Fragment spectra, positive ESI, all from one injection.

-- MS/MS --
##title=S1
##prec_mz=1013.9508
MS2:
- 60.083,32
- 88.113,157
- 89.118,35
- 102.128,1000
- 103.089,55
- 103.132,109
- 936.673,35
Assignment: By mass alone: 102.128 C6H16N+, 88.113 C5H14N+. Formula: undetermined. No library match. Retention 10.7 min.

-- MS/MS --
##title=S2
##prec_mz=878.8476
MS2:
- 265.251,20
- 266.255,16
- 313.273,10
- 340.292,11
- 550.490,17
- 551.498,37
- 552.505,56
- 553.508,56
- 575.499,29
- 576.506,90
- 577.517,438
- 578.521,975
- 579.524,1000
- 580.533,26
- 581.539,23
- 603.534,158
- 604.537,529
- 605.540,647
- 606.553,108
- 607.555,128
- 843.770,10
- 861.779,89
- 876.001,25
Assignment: Ion formula probably C56H112NO5+. Some main peaks are unassigned, so the spectrum may be mixed. Retention 10.6 min.

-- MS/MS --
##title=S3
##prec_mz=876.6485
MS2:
- 239.238,27
- 247.242,18
- 265.253,65 "C18H33O+"
- 313.274,28
- 339.291,36
- 549.488,67 "C35H65O4+"
- 551.504,49 "C35H67O4+"
- 575.503,169 "C37H67O4+"
- 575.683,15
- 577.517,1000 "C37H69O4+"
- 578.525,27
- 578.905,27
- 579.096,58
- 579.281,10
- 579.455,33
- 579.525,14
- 601.608,17
- 603.533,742 "C39H71O4+"
- 605.546,205 "C39H73O4+"
- 631.565,31
- 841.767,19
- 859.774,178
- 874.004,47
Assignment: Ion formula probably C51H91NO8P+. The call may need more than this one scan. Confidence 0.62. Retention 10.6 min.

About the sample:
Source: Homo sapiens
Study design: Lipidomics of HuH-7_Lok liver cell lines with stable overexpression or shRNA knockdown of NAFLD-associated genes such as PNPLA3, GCKR, PPP1R3B and TM6SF2. All cells were loaded with oleate-BSA before collection. The design compares modified lines with vector or non-targeting controls.
Strain: HuH-7_Lok
Genotype: vector control
Treatment: BSA-oleate
Medium: delipidated serum DMEM
Dose: 200 µM oleate for 24 h
Material: HuH-7_Lok liver cell line cells
Data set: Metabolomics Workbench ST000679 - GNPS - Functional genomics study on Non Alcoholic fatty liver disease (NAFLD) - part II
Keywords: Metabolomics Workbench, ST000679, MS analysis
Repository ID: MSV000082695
